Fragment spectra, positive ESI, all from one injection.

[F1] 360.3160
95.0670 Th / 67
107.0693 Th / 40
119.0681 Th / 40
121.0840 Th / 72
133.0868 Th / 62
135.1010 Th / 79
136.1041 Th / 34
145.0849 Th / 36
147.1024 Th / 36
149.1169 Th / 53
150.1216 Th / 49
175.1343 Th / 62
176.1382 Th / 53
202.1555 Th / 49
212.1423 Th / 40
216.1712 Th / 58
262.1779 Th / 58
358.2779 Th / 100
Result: Small ions: 149.1169 C7H17O3+, 147.1024 C7H15O3+, 135.1010 C6H15O3+, 133.0868 C6H13O3+. Often a marker: 133.0868 (polyethylene glycol unit); isomers are possible. It comes off at 5.9 min.

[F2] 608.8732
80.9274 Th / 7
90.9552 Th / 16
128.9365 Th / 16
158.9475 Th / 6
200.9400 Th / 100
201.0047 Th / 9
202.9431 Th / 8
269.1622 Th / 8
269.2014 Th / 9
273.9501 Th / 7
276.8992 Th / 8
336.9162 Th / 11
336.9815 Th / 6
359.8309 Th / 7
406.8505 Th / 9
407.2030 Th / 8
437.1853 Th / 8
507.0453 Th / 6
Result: Reads as inorganic or metal-containing ion. Estimated probability 0.65. It comes off at 6.3 min.

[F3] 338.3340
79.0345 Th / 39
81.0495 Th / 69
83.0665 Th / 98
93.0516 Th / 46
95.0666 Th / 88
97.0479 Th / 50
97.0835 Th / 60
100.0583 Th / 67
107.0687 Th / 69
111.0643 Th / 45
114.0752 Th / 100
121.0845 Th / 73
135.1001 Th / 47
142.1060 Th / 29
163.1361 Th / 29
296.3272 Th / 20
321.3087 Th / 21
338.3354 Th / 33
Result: Losses from the precursor: NH3 to 321.3087. It comes off at 6.4 min.

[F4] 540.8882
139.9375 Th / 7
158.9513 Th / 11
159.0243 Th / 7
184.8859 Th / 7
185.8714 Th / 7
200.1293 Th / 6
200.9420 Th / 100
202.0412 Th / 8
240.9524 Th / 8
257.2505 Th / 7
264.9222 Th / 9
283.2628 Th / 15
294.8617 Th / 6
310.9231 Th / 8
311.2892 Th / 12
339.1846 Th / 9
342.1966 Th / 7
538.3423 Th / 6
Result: Reads as inorganic or metal-containing ion. A better scan would help confirm this. Estimated probability 0.70. It comes off at 6.5 min.

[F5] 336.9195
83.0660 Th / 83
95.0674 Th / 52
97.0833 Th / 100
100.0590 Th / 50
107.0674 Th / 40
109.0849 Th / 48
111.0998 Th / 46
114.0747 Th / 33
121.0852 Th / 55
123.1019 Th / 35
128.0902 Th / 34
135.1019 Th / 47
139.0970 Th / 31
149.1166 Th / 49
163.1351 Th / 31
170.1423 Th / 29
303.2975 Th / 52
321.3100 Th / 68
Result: Small ions: 135.1019 C6H15O3+, 121.0852 C5H13O3+. It comes off at 6.5 min.

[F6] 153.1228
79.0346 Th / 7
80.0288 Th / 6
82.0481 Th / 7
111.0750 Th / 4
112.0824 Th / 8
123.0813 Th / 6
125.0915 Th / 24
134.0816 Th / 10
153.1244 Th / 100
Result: Losses from the precursor: C2H4 to 125.0915, C3H6 to 111.0750. It comes off at 6.5 min.

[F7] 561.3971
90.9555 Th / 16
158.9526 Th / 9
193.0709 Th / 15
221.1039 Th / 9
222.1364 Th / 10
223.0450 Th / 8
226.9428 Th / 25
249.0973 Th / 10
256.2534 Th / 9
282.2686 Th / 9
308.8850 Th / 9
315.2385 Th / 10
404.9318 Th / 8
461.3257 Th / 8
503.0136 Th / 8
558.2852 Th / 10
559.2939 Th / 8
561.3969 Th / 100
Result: Best ion formula, uncertain: C28H58NaO9+. A better scan would help confirm this. It comes off at 6.7 min.

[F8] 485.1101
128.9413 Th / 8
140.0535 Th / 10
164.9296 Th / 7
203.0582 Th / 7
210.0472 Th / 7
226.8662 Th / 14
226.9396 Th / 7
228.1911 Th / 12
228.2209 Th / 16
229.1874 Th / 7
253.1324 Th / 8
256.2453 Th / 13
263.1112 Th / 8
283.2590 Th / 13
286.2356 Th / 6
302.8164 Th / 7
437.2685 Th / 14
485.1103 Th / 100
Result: Best ion formula, uncertain: C23H21F3N2NaO3S+. Another ion of the same compound would help confirm this. It comes off at 6.8 min.

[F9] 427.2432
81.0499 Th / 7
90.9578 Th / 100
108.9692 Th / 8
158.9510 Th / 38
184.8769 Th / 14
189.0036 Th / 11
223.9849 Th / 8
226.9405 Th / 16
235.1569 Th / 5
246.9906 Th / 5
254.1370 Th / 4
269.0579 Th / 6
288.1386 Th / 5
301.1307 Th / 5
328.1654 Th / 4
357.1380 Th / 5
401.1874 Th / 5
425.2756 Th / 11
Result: Best ion formula, uncertain: C24H36NaO5+. A better scan would help confirm this. Much of the strong signal is not assigned to this ion. It comes off at 6.9 min.

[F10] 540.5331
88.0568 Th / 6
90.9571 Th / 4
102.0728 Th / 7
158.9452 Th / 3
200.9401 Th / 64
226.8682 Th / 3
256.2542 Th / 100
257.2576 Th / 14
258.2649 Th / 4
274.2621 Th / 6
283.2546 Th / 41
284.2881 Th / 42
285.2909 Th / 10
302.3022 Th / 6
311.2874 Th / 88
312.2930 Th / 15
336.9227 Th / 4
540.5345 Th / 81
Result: Best ion formula, uncertain: C34H70NO3+. A better scan would help confirm this. Much of the strong signal is not assigned to this ion. It comes off at 6.9 min.

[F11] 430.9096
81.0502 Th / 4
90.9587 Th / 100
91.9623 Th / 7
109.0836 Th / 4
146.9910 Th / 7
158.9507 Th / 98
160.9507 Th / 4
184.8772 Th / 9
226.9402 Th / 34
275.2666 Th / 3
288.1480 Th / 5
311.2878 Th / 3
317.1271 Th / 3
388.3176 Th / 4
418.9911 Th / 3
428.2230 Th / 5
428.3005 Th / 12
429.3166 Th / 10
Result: Reads as inorganic or metal-containing ion. Estimated probability 0.80. It comes off at 6.9 min.

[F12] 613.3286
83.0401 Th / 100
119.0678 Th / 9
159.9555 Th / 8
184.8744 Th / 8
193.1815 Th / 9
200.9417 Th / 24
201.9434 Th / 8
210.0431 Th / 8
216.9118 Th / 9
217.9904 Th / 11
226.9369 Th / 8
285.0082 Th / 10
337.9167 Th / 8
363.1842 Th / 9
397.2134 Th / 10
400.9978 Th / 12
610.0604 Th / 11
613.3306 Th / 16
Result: Best ion formula, uncertain: C34H37N12+. A better scan would help confirm this. Much of the strong signal is not assigned to this ion. It comes off at 6.9 min.

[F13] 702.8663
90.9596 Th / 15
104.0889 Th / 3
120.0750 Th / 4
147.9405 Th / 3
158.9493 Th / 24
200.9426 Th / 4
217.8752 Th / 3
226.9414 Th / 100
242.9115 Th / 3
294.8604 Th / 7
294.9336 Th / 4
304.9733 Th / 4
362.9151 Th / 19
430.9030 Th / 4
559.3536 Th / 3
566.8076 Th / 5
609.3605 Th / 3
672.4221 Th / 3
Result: Likely salt cluster ion: C10O10F15Na6+. A better scan would help confirm this. Estimated probability 0.65. It comes off at 6.9 min.

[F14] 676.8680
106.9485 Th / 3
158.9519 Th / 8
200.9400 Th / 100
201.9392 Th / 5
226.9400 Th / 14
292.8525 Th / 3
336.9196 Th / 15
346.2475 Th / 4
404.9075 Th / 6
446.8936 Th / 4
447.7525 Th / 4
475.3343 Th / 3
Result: Reads as inorganic or metal-containing ion. Estimated probability 0.65. It comes off at 6.9 min.

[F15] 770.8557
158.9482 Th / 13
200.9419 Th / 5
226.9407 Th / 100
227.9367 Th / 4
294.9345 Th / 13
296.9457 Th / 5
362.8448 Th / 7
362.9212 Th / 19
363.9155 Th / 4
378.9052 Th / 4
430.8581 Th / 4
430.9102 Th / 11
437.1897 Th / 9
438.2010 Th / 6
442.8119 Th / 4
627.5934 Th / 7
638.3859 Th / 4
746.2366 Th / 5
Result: Likely salt cluster ion: C11H7O18F6Na10+. A better scan would help confirm this. Estimated probability 0.67. It comes off at 6.9 min.

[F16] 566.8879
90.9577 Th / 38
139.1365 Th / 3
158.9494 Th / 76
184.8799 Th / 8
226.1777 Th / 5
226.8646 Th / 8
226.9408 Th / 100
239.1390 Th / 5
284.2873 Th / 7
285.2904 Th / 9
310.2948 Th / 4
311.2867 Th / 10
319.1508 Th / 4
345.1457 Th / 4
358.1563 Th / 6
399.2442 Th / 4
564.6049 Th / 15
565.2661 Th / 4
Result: Reads as inorganic or metal-containing ion. Estimated probability 0.80. It comes off at 7.0 min.

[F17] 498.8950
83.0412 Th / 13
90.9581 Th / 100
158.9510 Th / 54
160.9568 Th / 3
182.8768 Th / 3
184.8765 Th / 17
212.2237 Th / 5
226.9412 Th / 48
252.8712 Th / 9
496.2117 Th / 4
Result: Reads as inorganic or metal-containing ion. Estimated probability 0.80. It comes off at 7.0 min.

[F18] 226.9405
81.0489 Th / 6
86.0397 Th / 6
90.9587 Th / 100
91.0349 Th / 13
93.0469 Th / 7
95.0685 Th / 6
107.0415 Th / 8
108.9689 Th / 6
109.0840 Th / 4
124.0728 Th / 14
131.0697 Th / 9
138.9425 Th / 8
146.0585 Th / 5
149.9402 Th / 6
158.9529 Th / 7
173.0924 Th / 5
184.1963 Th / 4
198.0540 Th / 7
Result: Best ion formula, uncertain: C8HCl2N2O2+. A better scan would help confirm this. It comes off at 7.0 min.

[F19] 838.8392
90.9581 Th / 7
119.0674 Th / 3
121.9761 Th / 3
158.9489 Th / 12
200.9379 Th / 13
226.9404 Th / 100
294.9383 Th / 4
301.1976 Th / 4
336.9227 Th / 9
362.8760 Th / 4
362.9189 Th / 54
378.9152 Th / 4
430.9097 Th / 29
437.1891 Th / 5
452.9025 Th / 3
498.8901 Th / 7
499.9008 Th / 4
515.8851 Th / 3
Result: Likely salt cluster ion: C12H8O20F6Na11+. A better scan would help confirm this. Estimated probability 0.88. It comes off at 7.0 min.

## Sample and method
MS platform: maXis
Sample: run type: medium control; extract: methanol; strain: Gardnerella vaginalis JCP8522; medium: reinforced clostridial medium with bile salts; method: polar C18 reverse phase, positive ESI, maXis Q-ToF; time: 72 h anaerobic incubation
Project: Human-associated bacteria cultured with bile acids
